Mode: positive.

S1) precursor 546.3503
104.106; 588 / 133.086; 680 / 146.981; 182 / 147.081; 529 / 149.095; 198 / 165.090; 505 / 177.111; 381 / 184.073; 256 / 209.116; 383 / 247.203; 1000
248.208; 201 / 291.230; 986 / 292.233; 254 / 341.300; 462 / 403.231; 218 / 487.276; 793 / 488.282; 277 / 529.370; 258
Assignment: Probably LPC 18:0, C26H54NO7P, as [M+Na]+. This scan alone may not settle the call. (p = 0.83). Eluted at 6.9 min.
Peak assignments: 487.276: C23H45NaO7P+ (C3H9N lost); 341.300: C21H41O3+; 209.116: C12H17O3+; 165.090: C10H13O2+; 149.095: C10H13O+; 147.081: C10H11O+; 146.981: C2H5NaO4P+; 104.106: C5H14NO+

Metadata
Source: Homo sapiens
Instrument: maXis
Study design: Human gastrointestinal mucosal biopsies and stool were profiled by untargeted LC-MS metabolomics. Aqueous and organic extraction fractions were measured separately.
Method: organic extract, maXis
Material: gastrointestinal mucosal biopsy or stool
Project: Human dataset
